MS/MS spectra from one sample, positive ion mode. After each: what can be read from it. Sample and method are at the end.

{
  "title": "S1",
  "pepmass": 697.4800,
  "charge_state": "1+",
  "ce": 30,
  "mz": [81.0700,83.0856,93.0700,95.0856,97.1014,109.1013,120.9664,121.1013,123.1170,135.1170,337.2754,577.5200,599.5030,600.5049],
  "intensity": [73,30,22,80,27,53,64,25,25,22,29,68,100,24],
  "ion": ["C6H9+","C6H11+","C7H9+","C7H11+","C7H13+","C8H13+","","C9H13+","C9H15+","C10H15+","","C37H69O4+","C39H67O4+ (loss of H3PO4)",""]
}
Tentatively the lipid PA 36:4 (C39H69O8P, [M+H]+). A better scan would help confirm this. RT 352 s.

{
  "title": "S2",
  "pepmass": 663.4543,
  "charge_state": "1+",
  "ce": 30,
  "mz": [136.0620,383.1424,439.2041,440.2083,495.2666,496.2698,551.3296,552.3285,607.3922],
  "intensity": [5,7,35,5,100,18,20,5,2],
  "ion": ["","C22H24O4P+","C26H32O4P+","","C30H40O4P+","","C34H48O4P+","",""]
}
Likely Tris(2,4-di-tert-butylphenyl)phosphate, CC(C)(C)c1ccc(OP(=O)(Oc2ccc(C(C)(C)C)cc2C(C)(C)C)Oc2ccc(C(C)(C)C)cc2C(C)(C)C)c(C(C)(C)C)c1 (C42H63O4P, [M+H]+). Likely class: Organic phosphoric acids and derivatives. RT 353 s.
Possible structures for C42H63O4P [M+H]+ (probability): Tris(2,4-di-tert-butylphenyl)phosphate, CC(C)(C)c1ccc(OP(=O)(Oc2ccc(C(C)(C)C)cc2C(C)(C)C)Oc2ccc(C(C)(C)C)cc2C(C)(C)C)c(C(C)(C)C)c1: 0.83 | not listed: 0.17

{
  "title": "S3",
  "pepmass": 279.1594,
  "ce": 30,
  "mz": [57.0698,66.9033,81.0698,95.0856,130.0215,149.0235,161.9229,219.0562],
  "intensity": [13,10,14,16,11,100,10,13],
  "ion": ["C4H9+","","C6H9+","C7H11+","","C8H5O3+","",""]
}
Tentatively Dibutyl phthalate, CCCCOC(=O)c1ccccc1C(=O)OCCCC or a related isomer (C16H22O4, [M+H]+). Likely class: Benzene and substituted derivatives. RT 353 s.
Possible structures for C16H22O4 [M+H]+ (probability): Dibutyl phthalate, CCCCOC(=O)c1ccccc1C(=O)OCCCC: 0.64 | Diisobutyl phthalate, CC(C)COC(=O)c1ccccc1C(=O)OCC(C)C: 0.08 | not listed: 0.28

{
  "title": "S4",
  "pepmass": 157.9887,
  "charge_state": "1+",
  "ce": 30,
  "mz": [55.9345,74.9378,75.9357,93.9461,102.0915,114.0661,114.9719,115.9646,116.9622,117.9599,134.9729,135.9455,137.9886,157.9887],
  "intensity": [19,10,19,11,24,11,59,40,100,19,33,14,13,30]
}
Reads as inorganic or metal-containing ion. RT 353 s.

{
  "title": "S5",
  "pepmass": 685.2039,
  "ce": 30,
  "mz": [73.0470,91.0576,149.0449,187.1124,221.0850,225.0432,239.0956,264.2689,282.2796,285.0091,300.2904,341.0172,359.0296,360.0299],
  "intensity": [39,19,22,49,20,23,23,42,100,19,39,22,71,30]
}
Reads as siloxane background ion. The spectrum may be mixed. RT 353 s.

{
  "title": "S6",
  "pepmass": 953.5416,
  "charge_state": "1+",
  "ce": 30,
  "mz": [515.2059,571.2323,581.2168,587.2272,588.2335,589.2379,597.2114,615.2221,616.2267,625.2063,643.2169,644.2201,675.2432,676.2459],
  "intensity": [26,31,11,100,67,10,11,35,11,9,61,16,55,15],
  "ion": ["","","","C33H32N4NaO5+","","","C34H30N4NaO5+","C34H32N4NaO6+","","C35H30N4NaO6+","C35H32N4NaO7+","","C36H36N4NaO8+",""]
}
Ion formula probably C56H74N4NaO8+. Another ion of the same compound would help confirm this. RT 353 s.

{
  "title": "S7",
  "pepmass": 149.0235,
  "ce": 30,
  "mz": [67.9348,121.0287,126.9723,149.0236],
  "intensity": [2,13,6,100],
  "ion": ["","C7H5O2+ (loss of CO)","","C8H5O3+ (precursor)"]
}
Ion formula probably C8H5O3+. Possibly formed in the source. RT 353 s.

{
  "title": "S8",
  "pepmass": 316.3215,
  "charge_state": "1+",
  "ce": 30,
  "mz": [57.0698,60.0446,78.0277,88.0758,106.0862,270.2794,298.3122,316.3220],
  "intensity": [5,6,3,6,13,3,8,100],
  "ion": ["C4H9+","C2H6NO+","","C4H10NO+","C4H12NO2+","C17H36NO+ (loss of C2H6O)","","C19H42NO2+ (precursor)"]
}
Tentatively 2-[2-hydroxyethyl(pentadecyl)amino]ethanol, CCCCCCCCCCCCCCCN(CCO)CCO or a related isomer (C19H41NO2, [M+H]+). RT 353 s.
Possible structures (probability): 2-[2-hydroxyethyl(pentadecyl)amino]ethanol, CCCCCCCCCCCCCCCN(CCO)CCO as [M+H]+: 0.51 | FA 19:0, CCCCCCCCCCCCCCCCCCC(=O)O as [M+NH4]+: 0.04 | not listed: 0.45

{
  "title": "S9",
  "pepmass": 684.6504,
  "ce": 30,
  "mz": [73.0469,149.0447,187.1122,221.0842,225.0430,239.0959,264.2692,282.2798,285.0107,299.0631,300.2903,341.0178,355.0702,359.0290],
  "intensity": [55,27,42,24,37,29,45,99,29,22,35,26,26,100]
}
Ion formula probably C42H86NO5+. The spectrum may be mixed. RT 353 s.

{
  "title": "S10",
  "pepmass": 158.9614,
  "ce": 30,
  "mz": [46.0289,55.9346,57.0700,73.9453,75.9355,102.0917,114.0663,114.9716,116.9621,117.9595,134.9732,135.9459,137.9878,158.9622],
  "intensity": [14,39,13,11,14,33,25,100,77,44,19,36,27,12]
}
Reads as inorganic or metal-containing ion. RT 353 s.

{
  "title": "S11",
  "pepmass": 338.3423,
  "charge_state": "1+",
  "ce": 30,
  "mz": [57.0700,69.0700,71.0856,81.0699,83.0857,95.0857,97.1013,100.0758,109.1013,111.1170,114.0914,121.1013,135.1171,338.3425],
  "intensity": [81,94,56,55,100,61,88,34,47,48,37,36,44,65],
  "ion": ["C4H9+","C5H9+","C5H11+","C6H9+","C6H11+","C7H11+","C7H13+","C5H10NO+","C8H13+","C8H15+","C6H12NO+","C9H13+","C10H15+","C22H44NO+ (precursor)"]
}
C22H44NO+; most likely C22H43NO as [M+H]+. No structure assigned. Likely class: Fatty Acyls. RT 354 s.

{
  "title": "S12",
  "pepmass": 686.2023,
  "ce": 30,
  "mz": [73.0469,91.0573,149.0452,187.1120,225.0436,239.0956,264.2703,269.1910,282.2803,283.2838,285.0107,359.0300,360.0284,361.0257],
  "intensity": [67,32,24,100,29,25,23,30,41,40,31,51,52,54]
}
Small ions: 149.0452 C5H9O5+. The spectrum may be mixed. RT 354 s.

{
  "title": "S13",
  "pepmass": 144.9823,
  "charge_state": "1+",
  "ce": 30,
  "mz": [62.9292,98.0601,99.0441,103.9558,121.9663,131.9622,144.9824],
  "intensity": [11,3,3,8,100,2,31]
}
Reads as inorganic or metal-containing ion. RT 354 s.

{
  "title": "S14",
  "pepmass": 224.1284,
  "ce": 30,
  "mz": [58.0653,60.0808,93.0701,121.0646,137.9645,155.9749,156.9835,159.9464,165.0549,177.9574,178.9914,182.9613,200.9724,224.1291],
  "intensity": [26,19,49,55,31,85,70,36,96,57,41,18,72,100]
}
The ion is C12H18NO3+. Some main peaks are unassigned, so the spectrum may be mixed. The spectrum may be mixed. RT 354 s.

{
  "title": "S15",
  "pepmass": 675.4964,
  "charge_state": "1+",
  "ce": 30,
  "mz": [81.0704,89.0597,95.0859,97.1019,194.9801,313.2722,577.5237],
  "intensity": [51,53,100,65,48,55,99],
  "ion": ["C6H9+","","C7H11+","C7H13+","","",""]
}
C37H72O8P+; most likely C37H71O8P as [M+H]+. No structure assigned. Likely class: Glycerophospholipids. RT 354 s.

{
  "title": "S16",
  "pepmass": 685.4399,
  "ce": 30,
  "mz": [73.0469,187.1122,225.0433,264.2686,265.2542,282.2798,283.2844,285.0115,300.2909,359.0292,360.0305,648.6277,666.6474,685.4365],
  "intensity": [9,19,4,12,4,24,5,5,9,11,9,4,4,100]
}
Reads as siloxane background ion. The spectrum may be mixed. RT 355 s.

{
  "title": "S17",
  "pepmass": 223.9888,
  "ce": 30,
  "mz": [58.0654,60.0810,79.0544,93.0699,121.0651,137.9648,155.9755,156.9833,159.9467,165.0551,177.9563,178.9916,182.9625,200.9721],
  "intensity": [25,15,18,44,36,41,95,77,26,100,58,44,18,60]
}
Reads as inorganic or metal-containing ion. A better scan would help confirm this. RT 355 s.

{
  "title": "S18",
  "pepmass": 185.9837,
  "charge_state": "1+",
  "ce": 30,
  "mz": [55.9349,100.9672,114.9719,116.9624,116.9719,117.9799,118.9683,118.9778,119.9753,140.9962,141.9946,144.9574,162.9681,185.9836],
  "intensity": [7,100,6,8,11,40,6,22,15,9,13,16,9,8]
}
Reads as inorganic or metal-containing ion. RT 356 s.

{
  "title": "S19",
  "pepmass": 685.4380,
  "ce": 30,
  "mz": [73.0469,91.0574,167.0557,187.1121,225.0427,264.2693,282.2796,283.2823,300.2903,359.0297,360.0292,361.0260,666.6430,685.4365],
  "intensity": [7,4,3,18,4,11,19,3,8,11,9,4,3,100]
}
Reads as siloxane background ion. The spectrum may be mixed. RT 356 s.

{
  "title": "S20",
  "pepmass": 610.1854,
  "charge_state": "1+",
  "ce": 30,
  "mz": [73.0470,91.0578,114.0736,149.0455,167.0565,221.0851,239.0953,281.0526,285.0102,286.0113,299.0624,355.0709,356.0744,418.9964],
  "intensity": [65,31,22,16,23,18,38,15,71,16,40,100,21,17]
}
Small ions: 167.0565 C6H7N4O2+. RT 356 s.

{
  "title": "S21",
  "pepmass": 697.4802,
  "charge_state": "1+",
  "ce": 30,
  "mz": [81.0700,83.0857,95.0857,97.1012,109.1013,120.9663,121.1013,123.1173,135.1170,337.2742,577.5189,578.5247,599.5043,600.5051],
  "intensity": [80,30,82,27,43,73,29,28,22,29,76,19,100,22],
  "ion": ["C6H9+","C6H11+","C7H11+","C7H13+","C8H13+","","C9H13+","C9H15+","C10H15+","C21H37O3+","C37H69O4+","","C39H67O4+ (loss of H3PO4)",""]
}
Tentatively the lipid PA 36:4 (C39H69O8P, [M+H]+). A better scan would help confirm this. RT 357 s.

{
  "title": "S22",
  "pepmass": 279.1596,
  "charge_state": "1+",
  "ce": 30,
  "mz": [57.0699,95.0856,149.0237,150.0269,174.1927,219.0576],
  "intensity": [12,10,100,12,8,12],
  "ion": ["C4H9+","C7H11+","C8H5O3+","","",""]
}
Tentatively Dibutyl phthalate, CCCCOC(=O)c1ccccc1C(=O)OCCCC or a related isomer (C16H22O4, [M+H]+). Likely class: Benzene and substituted derivatives. RT 357 s.
Possible structures for C16H22O4 [M+H]+ (probability): Dibutyl phthalate, CCCCOC(=O)c1ccccc1C(=O)OCCCC: 0.66 | Diisobutyl phthalate, CC(C)COC(=O)c1ccccc1C(=O)OCC(C)C: 0.08 | not listed: 0.26

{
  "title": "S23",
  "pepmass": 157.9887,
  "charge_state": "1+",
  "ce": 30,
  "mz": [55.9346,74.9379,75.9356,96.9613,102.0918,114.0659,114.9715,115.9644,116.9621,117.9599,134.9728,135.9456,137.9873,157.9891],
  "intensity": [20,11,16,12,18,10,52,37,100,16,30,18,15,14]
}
Reads as inorganic or metal-containing ion. RT 357 s.

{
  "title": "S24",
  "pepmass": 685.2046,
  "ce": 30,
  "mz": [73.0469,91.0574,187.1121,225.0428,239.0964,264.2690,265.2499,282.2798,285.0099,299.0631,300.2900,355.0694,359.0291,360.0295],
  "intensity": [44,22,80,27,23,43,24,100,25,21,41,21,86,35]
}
Reads as siloxane background ion. The spectrum may be mixed. RT 357 s.

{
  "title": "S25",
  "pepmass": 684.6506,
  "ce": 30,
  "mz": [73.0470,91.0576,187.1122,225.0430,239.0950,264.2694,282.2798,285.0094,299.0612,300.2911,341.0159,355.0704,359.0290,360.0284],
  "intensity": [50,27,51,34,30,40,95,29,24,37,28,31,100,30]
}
Ion formula probably C42H86NO5+. The spectrum may be mixed. RT 358 s.

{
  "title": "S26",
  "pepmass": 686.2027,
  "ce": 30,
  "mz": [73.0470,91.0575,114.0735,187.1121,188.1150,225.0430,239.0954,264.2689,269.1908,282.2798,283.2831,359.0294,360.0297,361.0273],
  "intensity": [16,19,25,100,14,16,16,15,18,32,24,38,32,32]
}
Reads as siloxane background ion. The spectrum may be mixed. RT 358 s.

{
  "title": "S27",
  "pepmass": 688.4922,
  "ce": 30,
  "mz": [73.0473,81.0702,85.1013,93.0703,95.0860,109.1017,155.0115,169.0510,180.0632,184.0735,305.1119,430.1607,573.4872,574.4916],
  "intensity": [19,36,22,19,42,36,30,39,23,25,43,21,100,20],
  "ion": ["","C6H9+","C6H13+","C7H9+","C7H11+","C8H13+","C3H8O5P+","","","C5H15NO4P+","","","",""]
}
Ion formula probably C37H71NO8P+. Likely class: Glycerophospholipids. A better scan would help confirm this. RT 358 s.

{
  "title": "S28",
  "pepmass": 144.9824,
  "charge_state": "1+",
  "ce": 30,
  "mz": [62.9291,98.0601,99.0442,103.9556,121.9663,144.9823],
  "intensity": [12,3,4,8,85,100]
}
Reads as inorganic or metal-containing ion. RT 359 s.

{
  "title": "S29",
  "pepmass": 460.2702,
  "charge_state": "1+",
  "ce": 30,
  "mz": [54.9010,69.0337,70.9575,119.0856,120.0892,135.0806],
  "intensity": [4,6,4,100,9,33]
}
Tentative formulas, best first: C26H38NO6+ (72% of fragment height). If C26H38NO6+: assigned ions: 135.0806 C9H11O+, 119.0856 C9H11+, 69.0337 C4H5O+. RT 359 s.

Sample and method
Organism: Staphylococcus xylosus
MS platform: Thermo Orbitrap Exploris 120
Study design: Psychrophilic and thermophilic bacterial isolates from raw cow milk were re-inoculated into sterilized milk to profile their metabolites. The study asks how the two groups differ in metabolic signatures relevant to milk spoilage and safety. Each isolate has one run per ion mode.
Group: psychrophile
Material: sterilized milk culture
Strain: isolate E63
Treatment: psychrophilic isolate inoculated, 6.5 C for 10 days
Method: positive ion mode
Dataset: Community structure and metabolite profiles of psychrophiles and thermophiles in bovine raw milk from arid inland areas
